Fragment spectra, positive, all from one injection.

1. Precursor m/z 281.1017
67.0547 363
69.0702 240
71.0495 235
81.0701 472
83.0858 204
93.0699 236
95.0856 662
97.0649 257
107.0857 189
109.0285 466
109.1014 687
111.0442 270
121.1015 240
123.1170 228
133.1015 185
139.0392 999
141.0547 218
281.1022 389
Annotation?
Tentative composition C14H17O6+. RT 4.5 min.
Possible structures for C14H16O6 [M+H]+ (probability): C=CC(=O)CCCC(=O)OC1C2CC3C(=O)OC1C3O2: 0.14; something else: 0.86
Annotated peaks: 67.0547 C5H7+; 69.0702 C5H9+; 71.0495 C4H7O+; 81.0701 C6H9+; 83.0858 C6H11+; 93.0699 C7H9+; 95.0856 C7H11+; 97.0649 C6H9O+; 107.0857 C8H11+; 109.0285 C6H5O2+; 109.1014 C8H13+; 111.0442 C6H7O2+; 121.1015 C9H13+; 133.1015 C10H13+; 139.0392 C7H7O3+; 141.0547 C7H9O3+; 281.1022 C14H17O6+ precursor

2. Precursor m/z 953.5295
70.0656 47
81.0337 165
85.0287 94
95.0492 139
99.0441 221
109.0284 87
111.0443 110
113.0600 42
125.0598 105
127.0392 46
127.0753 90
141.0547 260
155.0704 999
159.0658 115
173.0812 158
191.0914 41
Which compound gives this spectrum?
Fragments with one fitting formula: 173.0812 C8H13O4+, 155.0704 C8H11O3+, 141.0547 C7H9O3+, 127.0753 C7H11O2+, 125.0598 C7H9O2+, 111.0443 C6H7O2+, 109.0284 C6H5O2+, 99.0441 C5H7O2+, 95.0492 C6H7O+, 85.0287 C4H5O2+, 81.0337 C5H5O+. RT 4.5 min.

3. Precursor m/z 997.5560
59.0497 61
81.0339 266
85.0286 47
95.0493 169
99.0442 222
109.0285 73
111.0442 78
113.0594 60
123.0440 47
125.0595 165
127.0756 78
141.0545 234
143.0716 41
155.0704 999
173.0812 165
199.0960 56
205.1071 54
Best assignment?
Fragments with one fitting formula: 173.0812 C8H13O4+, 155.0704 C8H11O3+, 127.0756 C7H11O2+, 111.0442 C6H7O2+, 109.0285 C6H5O2+, 99.0442 C5H7O2+, 95.0493 C6H7O+, 81.0339 C5H5O+, 59.0497 C3H7O+. RT 4.6 min.

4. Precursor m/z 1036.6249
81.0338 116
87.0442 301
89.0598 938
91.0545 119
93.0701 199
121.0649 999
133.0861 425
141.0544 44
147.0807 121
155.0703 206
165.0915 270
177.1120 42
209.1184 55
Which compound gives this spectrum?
Fragments with one fitting formula: 165.0915 C10H13O2+, 155.0703 C8H11O3+, 133.0861 C6H13O3+, 121.0649 C8H9O+, 93.0701 C7H9+, 91.0545 C7H7+, 89.0598 C4H9O2+, 87.0442 C4H7O2+, 81.0338 C5H5O+. Commonly read as 133.0861 (polyethylene glycol unit), 89.0598 (polyethylene glycol unit), though other structures fit. RT 4.6 min.

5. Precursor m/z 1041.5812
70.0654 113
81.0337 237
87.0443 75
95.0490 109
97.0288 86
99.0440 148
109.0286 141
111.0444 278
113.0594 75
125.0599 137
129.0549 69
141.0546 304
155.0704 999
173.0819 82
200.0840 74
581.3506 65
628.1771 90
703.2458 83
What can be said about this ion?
Fragments with one fitting formula: 155.0704 C8H11O3+, 141.0546 C7H9O3+, 129.0549 C6H9O3+, 125.0599 C7H9O2+, 111.0444 C6H7O2+, 109.0286 C6H5O2+, 99.0440 C5H7O2+, 97.0288 C5H5O2+, 95.0490 C6H7O+, 87.0443 C4H7O2+, 81.0337 C5H5O+, 70.0654 C4H8N+. RT 4.6 min.

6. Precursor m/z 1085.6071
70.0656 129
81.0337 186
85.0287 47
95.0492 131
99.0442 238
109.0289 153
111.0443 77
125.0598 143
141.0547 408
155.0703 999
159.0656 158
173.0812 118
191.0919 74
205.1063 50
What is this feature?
Fragments with one fitting formula: 173.0812 C8H13O4+, 159.0656 C7H11O4+, 155.0703 C8H11O3+, 141.0547 C7H9O3+, 125.0598 C7H9O2+, 111.0443 C6H7O2+, 109.0289 C6H5O2+, 99.0442 C5H7O2+, 95.0492 C6H7O+, 81.0337 C5H5O+, 70.0656 C4H8N+. RT 4.6 min.

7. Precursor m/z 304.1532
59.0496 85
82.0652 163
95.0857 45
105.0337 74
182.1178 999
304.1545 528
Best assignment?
Likely Cocaine, COC(=O)C1C(OC(=O)c2ccccc2)CC2CCC1N2C (C17H21NO4, [M+H]+). Likely class: Benzene and substituted derivatives. RT 4.8 min.
Possible structures for C17H21NO4 [M+H]+ (probability): Cocaine, COC(=O)C1C(OC(=O)c2ccccc2)CC2CCC1N2C: 0.85; something else: 0.15
Annotated peaks: 59.0496 C3H7O+; 82.0652 C5H8N+; 95.0857 C7H11+; 105.0337 C7H5O+ benzoyl; 182.1178 C10H16NO2+ (*C1CC2CCC(C1C(=O)OC)N2C); 304.1545 C17H22NO4+ precursor

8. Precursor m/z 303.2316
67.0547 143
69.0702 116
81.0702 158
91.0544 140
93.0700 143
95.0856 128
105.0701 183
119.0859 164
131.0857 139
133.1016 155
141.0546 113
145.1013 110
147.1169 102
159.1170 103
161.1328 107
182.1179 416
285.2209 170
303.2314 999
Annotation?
Composition C20H31O2+; not identified further. RT 4.8 min.
Annotated peaks: 67.0547 C5H7+; 69.0702 C5H9+; 81.0702 C6H9+; 91.0544 C7H7+; 93.0700 C7H9+; 95.0856 C7H11+; 105.0701 C8H9+; 119.0859 C9H11+; 131.0857 C10H11+; 133.1016 C10H13+; 145.1013 C11H13+; 147.1169 C11H15+; 159.1170 C12H15+; 161.1328 C12H17+; 285.2209 C20H29O+ (H2O lost); 303.2314 C20H31O2+ precursor

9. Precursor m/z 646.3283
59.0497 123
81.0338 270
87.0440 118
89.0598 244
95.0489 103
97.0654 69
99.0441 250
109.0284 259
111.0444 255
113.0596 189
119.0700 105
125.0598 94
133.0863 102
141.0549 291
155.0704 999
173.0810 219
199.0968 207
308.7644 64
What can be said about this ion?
Tentative composition C27H52NO16+. RT 4.9 min.
Annotated peaks: 59.0497 C3H7O+; 81.0338 C5H5O+; 87.0440 C4H7O2+; 89.0598 C4H9O2+; 95.0489 C6H7O+; 97.0654 C6H9O+; 99.0441 C5H7O2+; 109.0284 C6H5O2+; 111.0444 C6H7O2+; 113.0596 C6H9O2+; 119.0700 C5H11O3+; 125.0598 C7H9O2+; 133.0863 C6H13O3+; 141.0549 C7H9O3+; 155.0704 C8H11O3+; 173.0810 C8H13O4+; 199.0968 C10H15O4+

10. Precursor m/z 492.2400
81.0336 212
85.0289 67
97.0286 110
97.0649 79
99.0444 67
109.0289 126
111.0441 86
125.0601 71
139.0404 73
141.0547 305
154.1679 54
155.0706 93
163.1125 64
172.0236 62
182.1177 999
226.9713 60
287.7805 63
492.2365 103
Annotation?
Fragments with one fitting formula: 163.1125 C11H15O+, 155.0706 C8H11O3+, 141.0547 C7H9O3+, 125.0601 C7H9O2+, 111.0441 C6H7O2+, 109.0289 C6H5O2+, 99.0444 C5H7O2+, 97.0649 C6H9O+, 97.0286 C5H5O2+, 85.0289 C4H5O2+, 81.0336 C5H5O+. RT 4.9 min.

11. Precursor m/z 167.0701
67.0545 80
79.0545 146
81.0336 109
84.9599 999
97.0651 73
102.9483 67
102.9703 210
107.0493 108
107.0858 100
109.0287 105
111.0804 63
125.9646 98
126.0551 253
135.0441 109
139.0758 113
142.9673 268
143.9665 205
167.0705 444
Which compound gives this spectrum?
Tentative composition C9H11O3+. Some main peaks are unassigned, so the spectrum may be mixed. RT 4.9 min.

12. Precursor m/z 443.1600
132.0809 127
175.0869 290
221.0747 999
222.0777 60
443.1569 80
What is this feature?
Fragments with one fitting formula: 132.0809 C9H10N+. Ranked ion formulas (unconfirmed): C18H27N4O7S+, score 0.33. RT 4.9 min.

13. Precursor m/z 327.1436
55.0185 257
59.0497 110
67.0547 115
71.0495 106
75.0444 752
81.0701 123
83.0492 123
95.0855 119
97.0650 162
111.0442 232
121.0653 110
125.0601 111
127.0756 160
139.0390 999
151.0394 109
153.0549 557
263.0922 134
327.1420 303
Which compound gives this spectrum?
Tentative composition C16H23O7+. This ion alone may not settle the call. RT 5.0 min.
Annotated peaks: 55.0185 C3H3O+; 59.0497 C3H7O+; 67.0547 C5H7+; 71.0495 C4H7O+; 75.0444 C3H7O2+; 81.0701 C6H9+; 83.0492 C5H7O+; 95.0855 C7H11+; 97.0650 C6H9O+; 111.0442 C6H7O2+; 121.0653 C8H9O+; 125.0601 C7H9O2+; 127.0756 C7H11O2+; 139.0390 C7H7O3+; 151.0394 C8H7O3+; 153.0549 C8H9O3+; 263.0922 C14H15O5+ (C2H8O2 lost); 327.1420 C16H23O7+ precursor

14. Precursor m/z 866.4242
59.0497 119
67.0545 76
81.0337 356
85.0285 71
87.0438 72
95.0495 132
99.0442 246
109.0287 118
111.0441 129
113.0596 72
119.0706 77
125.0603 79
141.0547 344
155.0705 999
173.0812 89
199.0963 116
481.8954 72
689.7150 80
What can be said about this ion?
Fragments with one fitting formula: 173.0812 C8H13O4+, 155.0705 C8H11O3+, 141.0547 C7H9O3+, 125.0603 C7H9O2+, 119.0706 C5H11O3+, 113.0596 C6H9O2+, 111.0441 C6H7O2+, 109.0287 C6H5O2+, 99.0442 C5H7O2+, 95.0495 C6H7O+, 87.0438 C4H7O2+, 85.0285 C4H5O2+, 81.0337 C5H5O+, 67.0545 C5H7+, 59.0497 C3H7O+. RT 5.1 min.

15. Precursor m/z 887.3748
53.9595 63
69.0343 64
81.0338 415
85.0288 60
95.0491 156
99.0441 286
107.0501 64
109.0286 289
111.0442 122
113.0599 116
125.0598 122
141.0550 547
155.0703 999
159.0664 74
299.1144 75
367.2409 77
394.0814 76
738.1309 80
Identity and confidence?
Fragments with one fitting formula: 155.0703 C8H11O3+, 141.0550 C7H9O3+, 125.0598 C7H9O2+, 113.0599 C6H9O2+, 111.0442 C6H7O2+, 109.0286 C6H5O2+, 99.0441 C5H7O2+, 95.0491 C6H7O+, 85.0288 C4H5O2+, 81.0338 C5H5O+. RT 5.1 min.

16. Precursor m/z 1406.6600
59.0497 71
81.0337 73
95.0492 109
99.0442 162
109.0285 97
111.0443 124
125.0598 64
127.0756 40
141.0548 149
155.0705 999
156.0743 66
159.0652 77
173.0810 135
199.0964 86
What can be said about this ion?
Fragments with one fitting formula: 155.0705 C8H11O3+, 141.0548 C7H9O3+, 125.0598 C7H9O2+, 111.0443 C6H7O2+, 109.0285 C6H5O2+, 99.0442 C5H7O2+, 95.0492 C6H7O+, 81.0337 C5H5O+, 59.0497 C3H7O+. RT 5.1 min.

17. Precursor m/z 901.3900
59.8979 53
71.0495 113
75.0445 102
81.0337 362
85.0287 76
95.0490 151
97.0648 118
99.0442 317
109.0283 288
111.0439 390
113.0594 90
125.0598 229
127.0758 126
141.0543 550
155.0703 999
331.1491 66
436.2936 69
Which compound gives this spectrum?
Fragments with one fitting formula: 155.0703 C8H11O3+, 127.0758 C7H11O2+, 125.0598 C7H9O2+, 111.0439 C6H7O2+, 109.0283 C6H5O2+, 99.0442 C5H7O2+, 97.0648 C6H9O+, 95.0490 C6H7O+, 85.0287 C4H5O2+, 81.0337 C5H5O+, 75.0445 C3H7O2+, 71.0495 C4H7O+. RT 5.1 min.

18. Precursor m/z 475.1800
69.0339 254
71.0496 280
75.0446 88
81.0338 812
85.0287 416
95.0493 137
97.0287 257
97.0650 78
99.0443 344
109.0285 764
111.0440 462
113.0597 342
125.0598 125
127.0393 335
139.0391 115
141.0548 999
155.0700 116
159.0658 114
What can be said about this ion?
Ranked ion formulas (unconfirmed): C21H31O12+, score 0.73. Top candidate: [M+H]+ of C21H30O12. If C21H31O12+: main product ions: 159.0658 C7H11O4+, 155.0700 C8H11O3+, 141.0548 C7H9O3+, 139.0391 C7H7O3+, 127.0393 C6H7O3+, 125.0598 C7H9O2+, 113.0597 C6H9O2+, 111.0440 C6H7O2+, 109.0285 C6H5O2+, 99.0443 C5H7O2+, 97.0650 C6H9O+, 97.0287 C5H5O2+, 95.0493 C6H7O+, 85.0287 C4H5O2+, 81.0338 C5H5O+, 75.0446 C3H7O2+, 71.0496 C4H7O+, 69.0339 C4H5O+. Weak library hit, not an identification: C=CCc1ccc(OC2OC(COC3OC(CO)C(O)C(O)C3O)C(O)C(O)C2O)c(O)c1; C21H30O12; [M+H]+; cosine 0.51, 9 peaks. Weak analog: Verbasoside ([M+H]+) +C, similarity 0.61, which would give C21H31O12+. RT 5.1 min.

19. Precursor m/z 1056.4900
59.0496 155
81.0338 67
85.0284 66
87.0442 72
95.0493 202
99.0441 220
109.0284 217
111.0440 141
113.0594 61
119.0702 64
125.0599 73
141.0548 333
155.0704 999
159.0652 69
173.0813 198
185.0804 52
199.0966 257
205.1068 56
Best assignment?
Fragments with one fitting formula: 173.0813 C8H13O4+, 155.0704 C8H11O3+, 141.0548 C7H9O3+, 125.0599 C7H9O2+, 119.0702 C5H11O3+, 111.0440 C6H7O2+, 109.0284 C6H5O2+, 99.0441 C5H7O2+, 95.0493 C6H7O+, 87.0442 C4H7O2+, 85.0284 C4H5O2+, 81.0338 C5H5O+, 59.0496 C3H7O+. RT 5.2 min.

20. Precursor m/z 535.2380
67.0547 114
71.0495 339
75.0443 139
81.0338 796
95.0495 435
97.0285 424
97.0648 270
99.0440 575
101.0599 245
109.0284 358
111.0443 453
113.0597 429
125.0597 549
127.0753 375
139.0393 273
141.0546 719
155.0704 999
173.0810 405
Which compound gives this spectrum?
Tentative composition C24H39O13+. RT 5.3 min.
Annotated peaks: 67.0547 C5H7+; 71.0495 C4H7O+; 75.0443 C3H7O2+; 81.0338 C5H5O+; 95.0495 C6H7O+; 97.0285 C5H5O2+; 97.0648 C6H9O+; 99.0440 C5H7O2+; 101.0599 C5H9O2+; 109.0284 C6H5O2+; 111.0443 C6H7O2+; 113.0597 C6H9O2+; 125.0597 C7H9O2+; 127.0753 C7H11O2+; 139.0393 C7H7O3+; 141.0546 C7H9O3+; 155.0704 C8H11O3+; 173.0810 C8H13O4+

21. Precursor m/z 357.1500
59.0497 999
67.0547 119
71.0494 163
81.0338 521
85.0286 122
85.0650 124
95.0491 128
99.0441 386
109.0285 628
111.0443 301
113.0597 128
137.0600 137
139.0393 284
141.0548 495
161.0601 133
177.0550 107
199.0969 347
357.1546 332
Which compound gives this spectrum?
Fragments with one fitting formula: 141.0548 C7H9O3+, 139.0393 C7H7O3+, 113.0597 C6H9O2+, 111.0443 C6H7O2+, 109.0285 C6H5O2+, 99.0441 C5H7O2+, 95.0491 C6H7O+, 85.0650 C5H9O+, 85.0286 C4H5O2+, 81.0338 C5H5O+, 71.0494 C4H7O+, 67.0547 C5H7+, 59.0497 C3H7O+. Ranked ion formulas (unconfirmed): C24H21O3+, score 0.10. RT 5.5 min.

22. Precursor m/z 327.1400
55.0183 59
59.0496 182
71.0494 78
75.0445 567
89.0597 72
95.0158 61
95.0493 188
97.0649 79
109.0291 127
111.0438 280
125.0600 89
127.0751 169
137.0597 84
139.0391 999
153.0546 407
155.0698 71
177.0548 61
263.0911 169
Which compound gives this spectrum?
Fragments with one fitting formula: 125.0600 C7H9O2+, 109.0291 C6H5O2+, 97.0649 C6H9O+, 95.0493 C6H7O+, 89.0597 C4H9O2+, 75.0445 C3H7O2+, 71.0494 C4H7O+, 59.0496 C3H7O+, 55.0183 C3H3O+. RT 5.5 min.

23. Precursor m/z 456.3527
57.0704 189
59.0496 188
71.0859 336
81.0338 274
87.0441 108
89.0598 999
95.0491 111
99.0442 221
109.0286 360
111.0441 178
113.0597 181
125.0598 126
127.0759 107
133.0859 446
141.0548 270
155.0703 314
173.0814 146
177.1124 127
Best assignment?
Tentative composition C22H50NO8+. RT 5.5 min.
Possible structures for C22H46O8 [M+NH4]+ (probability): CCCCCCCCOCCOCCOCCOCCOCCOCCOCCO: 0.39; something else: 0.61
Annotated peaks: 57.0704 C4H9+; 59.0496 C3H7O+; 71.0859 C5H11+; 81.0338 C5H5O+; 87.0441 C4H7O2+; 89.0598 C4H9O2+; 95.0491 C6H7O+; 99.0442 C5H7O2+; 109.0286 C6H5O2+; 111.0441 C6H7O2+; 113.0597 C6H9O2+; 125.0598 C7H9O2+; 127.0759 C7H11O2+; 133.0859 C6H13O3+; 141.0548 C7H9O3+; 155.0703 C8H11O3+; 173.0814 C8H13O4+; 177.1124 C8H17O4+

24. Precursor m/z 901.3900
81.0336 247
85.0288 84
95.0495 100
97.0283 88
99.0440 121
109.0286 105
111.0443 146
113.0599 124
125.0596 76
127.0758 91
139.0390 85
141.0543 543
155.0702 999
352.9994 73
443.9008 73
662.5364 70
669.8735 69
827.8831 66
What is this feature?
Fragments with one fitting formula: 155.0702 C8H11O3+, 139.0390 C7H7O3+, 127.0758 C7H11O2+, 125.0596 C7H9O2+, 113.0599 C6H9O2+, 111.0443 C6H7O2+, 109.0286 C6H5O2+, 99.0440 C5H7O2+, 97.0283 C5H5O2+, 95.0495 C6H7O+, 85.0288 C4H5O2+, 81.0336 C5H5O+. RT 5.6 min.

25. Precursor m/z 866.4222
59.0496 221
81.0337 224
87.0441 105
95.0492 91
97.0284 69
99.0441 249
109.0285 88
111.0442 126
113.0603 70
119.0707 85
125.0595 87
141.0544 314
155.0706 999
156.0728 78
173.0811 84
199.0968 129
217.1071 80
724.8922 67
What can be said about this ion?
Fragments with one fitting formula: 155.0706 C8H11O3+, 119.0707 C5H11O3+, 113.0603 C6H9O2+, 111.0442 C6H7O2+, 109.0285 C6H5O2+, 99.0441 C5H7O2+, 97.0284 C5H5O2+, 95.0492 C6H7O+, 87.0441 C4H7O2+, 81.0337 C5H5O+, 59.0496 C3H7O+. RT 5.7 min.

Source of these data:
Organism or sample type: Homo sapiens
Instrument: Q Exactive
This injection: extract: 80% methanol; material: saliva; time: waking
Data set: SEED - Saliva Dataset
Keywords: saliva, human, SEED
